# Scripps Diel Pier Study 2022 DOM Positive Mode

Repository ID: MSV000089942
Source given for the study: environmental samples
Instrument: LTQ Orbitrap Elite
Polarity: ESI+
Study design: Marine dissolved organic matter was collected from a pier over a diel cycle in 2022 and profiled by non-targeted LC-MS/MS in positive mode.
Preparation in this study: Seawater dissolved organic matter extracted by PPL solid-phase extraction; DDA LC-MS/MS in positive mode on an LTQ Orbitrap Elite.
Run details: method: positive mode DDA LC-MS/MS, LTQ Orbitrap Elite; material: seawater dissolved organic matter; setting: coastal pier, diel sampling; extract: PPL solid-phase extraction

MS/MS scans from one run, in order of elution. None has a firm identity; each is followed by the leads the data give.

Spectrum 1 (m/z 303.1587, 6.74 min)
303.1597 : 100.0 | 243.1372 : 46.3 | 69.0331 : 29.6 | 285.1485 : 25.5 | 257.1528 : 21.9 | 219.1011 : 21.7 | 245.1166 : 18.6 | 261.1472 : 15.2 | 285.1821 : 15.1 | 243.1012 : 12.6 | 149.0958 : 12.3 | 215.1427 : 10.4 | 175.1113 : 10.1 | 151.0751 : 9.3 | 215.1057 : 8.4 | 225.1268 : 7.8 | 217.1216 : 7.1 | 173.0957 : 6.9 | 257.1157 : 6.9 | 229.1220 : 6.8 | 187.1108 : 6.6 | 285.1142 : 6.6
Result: Neutral losses: H2O to 285.1485, C2H2O to 261.1472, CH2O2 to 257.1528, C2H4O2 to 243.1372. Low-mass fragments fit 151.0751 C9H11O2+, 149.0958 C10H13O+, 69.0331 C4H5O+.

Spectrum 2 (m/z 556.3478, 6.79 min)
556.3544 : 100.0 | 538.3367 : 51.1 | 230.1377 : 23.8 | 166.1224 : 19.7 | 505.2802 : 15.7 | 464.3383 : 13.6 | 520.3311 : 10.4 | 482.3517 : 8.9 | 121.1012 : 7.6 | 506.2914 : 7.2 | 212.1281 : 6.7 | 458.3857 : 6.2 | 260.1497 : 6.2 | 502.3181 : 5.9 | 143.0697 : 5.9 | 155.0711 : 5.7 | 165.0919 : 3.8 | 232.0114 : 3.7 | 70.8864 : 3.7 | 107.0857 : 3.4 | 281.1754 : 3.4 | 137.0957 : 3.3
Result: Neutral losses: H2O to 538.3367. Low-mass fragments fit 166.1224 C10H16NO+, 143.0697 C7H11O3+, 137.0957 C9H13O+, 121.1012 C9H13+.

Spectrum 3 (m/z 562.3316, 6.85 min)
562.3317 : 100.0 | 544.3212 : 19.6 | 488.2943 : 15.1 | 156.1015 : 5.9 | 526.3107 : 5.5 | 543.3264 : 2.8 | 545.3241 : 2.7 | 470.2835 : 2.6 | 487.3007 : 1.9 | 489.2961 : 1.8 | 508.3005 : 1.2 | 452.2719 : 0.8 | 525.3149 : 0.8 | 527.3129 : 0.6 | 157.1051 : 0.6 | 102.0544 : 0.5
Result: Low-mass fragments fit 156.1015 C8H14NO2+. Formula candidates: C26H48N3O10+ (73% of fragment height).

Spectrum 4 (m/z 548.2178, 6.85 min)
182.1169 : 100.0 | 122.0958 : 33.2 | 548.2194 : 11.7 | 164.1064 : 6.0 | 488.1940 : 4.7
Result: Formula candidates: C20H38NO16+ (100% of fragment height). Assuming C20H38NO16+: main product ions: 488.1940 C18H34NO14+, 182.1169 C10H16NO2+, 164.1064 C10H14NO+, 122.0958 C8H12N+.

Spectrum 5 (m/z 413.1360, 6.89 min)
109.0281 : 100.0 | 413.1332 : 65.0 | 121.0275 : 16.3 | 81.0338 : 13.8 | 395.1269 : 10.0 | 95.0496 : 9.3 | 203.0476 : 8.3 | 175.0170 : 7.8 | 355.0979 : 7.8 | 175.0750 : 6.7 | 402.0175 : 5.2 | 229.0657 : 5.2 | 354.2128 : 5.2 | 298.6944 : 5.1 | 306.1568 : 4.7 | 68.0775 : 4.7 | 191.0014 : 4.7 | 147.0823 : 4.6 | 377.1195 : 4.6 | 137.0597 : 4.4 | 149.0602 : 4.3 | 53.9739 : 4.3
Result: Low-mass fragments fit 121.0275 C7H5O2+, 109.0281 C6H5O2+.

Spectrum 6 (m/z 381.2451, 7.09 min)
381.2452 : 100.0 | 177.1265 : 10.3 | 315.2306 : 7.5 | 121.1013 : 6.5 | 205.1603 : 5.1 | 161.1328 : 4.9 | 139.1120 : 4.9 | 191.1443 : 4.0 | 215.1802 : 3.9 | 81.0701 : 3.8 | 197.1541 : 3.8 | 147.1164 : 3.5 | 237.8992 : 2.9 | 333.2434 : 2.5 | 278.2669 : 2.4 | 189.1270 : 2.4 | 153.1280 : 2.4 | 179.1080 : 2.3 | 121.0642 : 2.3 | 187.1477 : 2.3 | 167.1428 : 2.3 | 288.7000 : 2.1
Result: Tentative composition C22H37O3S+.
Annotated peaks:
  381.2452 C22H37O3S+ (precursor)
  315.2306 C21H31O2+ (loss of CH6OS)
  205.1603 C11H25OS+
  189.1270 C13H17O+
  187.1477 C14H19+
  177.1265 C12H17O+
  167.1428 C11H19O+
  161.1328 C12H17+
  147.1164 C11H15+
  139.1120 C9H15O+
  121.1013 C9H13+
  121.0642 C8H9O+
  81.0701 C6H9+
Candidates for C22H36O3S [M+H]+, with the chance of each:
  CC(=O)CCC1(C)C(=O)CCC1C(CCC=C(C)C)C(=O)SC(C)(C)C: 20%
  CC12CCCCC1=CCC1C2CCC2(C)C(CCCS(=O)(=O)O)CCC12: 4%
  CC12CCCC=C1CCC1C2CCC2(C)C(CCCS(=O)(=O)O)CCC12: 3%
  other: 73%

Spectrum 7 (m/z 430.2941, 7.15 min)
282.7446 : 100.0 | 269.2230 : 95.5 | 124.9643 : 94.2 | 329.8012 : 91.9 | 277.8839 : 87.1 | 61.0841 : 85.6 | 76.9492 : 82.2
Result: Composition C26H40NO4+; not identified further. A better scan would help confirm this.

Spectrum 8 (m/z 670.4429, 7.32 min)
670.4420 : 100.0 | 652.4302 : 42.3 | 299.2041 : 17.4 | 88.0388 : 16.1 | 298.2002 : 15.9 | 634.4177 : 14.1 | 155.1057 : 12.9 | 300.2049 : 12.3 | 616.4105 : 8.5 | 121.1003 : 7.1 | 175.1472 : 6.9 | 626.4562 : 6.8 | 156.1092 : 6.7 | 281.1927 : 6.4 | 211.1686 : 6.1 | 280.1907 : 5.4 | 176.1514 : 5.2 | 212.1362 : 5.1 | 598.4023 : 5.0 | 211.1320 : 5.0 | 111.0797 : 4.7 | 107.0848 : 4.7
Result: Neutral losses: H2O to 652.4302, 3 H2O to 616.4105. Low-mass fragments fit 155.1057 C9H15O2+, 121.1003 C9H13+, 111.0797 C7H11O+, 107.0848 C8H11+, 88.0388 C3H6NO2+.
